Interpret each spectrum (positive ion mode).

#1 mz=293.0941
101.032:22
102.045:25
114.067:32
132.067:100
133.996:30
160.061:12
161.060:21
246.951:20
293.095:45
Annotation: [M+H]+ of C10H16N2O8; probably EDTA, O=C(O)CN(CCN(CC(=O)O)CC(=O)O)CC(=O)O or a near isomer. Class: Carboxylic acids and derivatives. (p = 0.82). tR 1.1 min.
Peaks: m/z 293.095 C10H17N2O8+ (precursor) | m/z 132.067 C8H8N2+•
Structure candidates for C10H16N2O8 [M+H]+, most likely first: 0.41 EDTA, O=C(O)CN(CCN(CC(=O)O)CC(=O)O)CC(=O)O | 0.59 something else

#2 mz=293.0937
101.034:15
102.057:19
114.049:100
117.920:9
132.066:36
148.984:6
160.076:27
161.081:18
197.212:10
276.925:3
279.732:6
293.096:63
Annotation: Best ion formula, uncertain: C10H17N2O8+. This scan alone may not settle the call. tR 1.1 min.

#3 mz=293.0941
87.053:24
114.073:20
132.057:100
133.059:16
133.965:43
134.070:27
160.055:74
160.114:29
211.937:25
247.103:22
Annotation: Best ion formula, uncertain: C10H17N2O8+. This scan alone may not settle the call. tR 1.1 min.

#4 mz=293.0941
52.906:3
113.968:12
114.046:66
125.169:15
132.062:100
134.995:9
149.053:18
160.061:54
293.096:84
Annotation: The ion is C10H17N2O8+. tR 1.2 min.

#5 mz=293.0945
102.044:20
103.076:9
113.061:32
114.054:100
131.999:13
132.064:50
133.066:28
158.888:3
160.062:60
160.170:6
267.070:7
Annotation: [M+H]+ of C10H16N2O8, probably EDTA, O=C(O)CN(CCN(CC(=O)O)CC(=O)O)CC(=O)O. (p = 0.89). tR 1.2 min.
Peaks: m/z 160.062 C9H8N2O+• | m/z 132.064 C5H10NO3+ | m/z 114.054 C5H8NO2+ | m/z 103.076 C5H11O2+
Structure candidates for C10H16N2O8 [M+H]+, most likely first: 0.89 EDTA, O=C(O)CN(CCN(CC(=O)O)CC(=O)O)CC(=O)O | 0.11 something else

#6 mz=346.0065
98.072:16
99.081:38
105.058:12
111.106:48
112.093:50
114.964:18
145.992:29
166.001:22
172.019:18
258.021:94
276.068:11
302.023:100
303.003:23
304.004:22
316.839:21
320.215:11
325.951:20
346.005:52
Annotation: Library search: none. No confident formula. Neutral losses: HNCO to 303.003. Low-mass fragments fit 99.081 C6H11O+. tR 1.3 min.

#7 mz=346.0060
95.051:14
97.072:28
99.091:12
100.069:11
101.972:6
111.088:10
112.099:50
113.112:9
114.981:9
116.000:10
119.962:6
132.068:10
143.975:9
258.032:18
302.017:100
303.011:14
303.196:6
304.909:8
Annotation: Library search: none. No confident formula. Neutral losses: CO2 to 302.017. Low-mass fragments fit 99.091 C5H11N2+. tR 1.4 min.

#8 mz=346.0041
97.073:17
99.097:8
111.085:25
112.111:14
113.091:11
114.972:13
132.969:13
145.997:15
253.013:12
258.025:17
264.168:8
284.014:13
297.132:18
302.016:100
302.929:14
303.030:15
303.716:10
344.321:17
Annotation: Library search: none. No confident formula. Neutral losses: CO2 to 302.016. Low-mass fragments fit 112.111 C7H14N+. tR 1.4 min.

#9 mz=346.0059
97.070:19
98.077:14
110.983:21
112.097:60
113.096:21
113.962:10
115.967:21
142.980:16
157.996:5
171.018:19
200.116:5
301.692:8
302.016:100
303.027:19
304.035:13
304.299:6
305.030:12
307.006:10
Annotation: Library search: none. No confident formula. Neutral losses: CO2 to 302.016. Low-mass fragments fit 113.096 C7H13O+. tR 1.5 min.

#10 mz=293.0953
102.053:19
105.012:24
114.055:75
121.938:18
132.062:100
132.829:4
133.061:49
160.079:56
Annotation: The ion is C10H17N2O8+. tR 1.7 min.

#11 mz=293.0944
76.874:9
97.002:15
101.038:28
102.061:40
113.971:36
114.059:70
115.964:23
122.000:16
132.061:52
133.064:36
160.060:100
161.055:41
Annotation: [M+H]+ of C10H16N2O8, probably EDTA, O=C(O)CN(CCN(CC(=O)O)CC(=O)O)CC(=O)O. (p = 0.87). tR 1.7 min.
Peaks: m/z 161.055 C5H9N2O4+ | m/z 160.060 C6H10NO4+ | m/z 133.064 C9H9O+ | m/z 101.038 C8H5+ | m/z 97.002 C3HN2O2+
Structure candidates for C10H16N2O8 [M+H]+, most likely first: 0.87 EDTA, O=C(O)CN(CCN(CC(=O)O)CC(=O)O)CC(=O)O | 0.13 something else

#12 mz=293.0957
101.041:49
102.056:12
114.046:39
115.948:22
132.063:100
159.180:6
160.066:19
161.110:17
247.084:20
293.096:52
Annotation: The ion is C10H17N2O8+. This scan alone may not settle the call. tR 1.7 min.

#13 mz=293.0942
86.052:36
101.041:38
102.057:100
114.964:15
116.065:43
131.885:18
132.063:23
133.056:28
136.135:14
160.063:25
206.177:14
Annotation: Best ion formula, uncertain: C10H17N2O8+. This scan alone may not settle the call. Some main peaks are unassigned, so the spectrum may be mixed. tR 1.7 min.

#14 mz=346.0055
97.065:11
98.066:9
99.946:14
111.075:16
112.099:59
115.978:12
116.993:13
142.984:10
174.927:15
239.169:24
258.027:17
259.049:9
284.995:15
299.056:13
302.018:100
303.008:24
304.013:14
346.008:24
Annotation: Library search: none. No confident formula. Neutral losses: CO2 to 302.018. Low-mass fragments fit 97.065 C6H9O+. tR 1.8 min.

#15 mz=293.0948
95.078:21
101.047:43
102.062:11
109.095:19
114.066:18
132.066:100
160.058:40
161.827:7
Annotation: The ion is C10H17N2O8+. This scan alone may not settle the call. tR 1.8 min.

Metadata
Mass spectrometer: micrOTOF-Q II
Run type: blank
Project: Study on the metabolomics and lipidomics approach of cells infected by SARS-CoV-2 virus
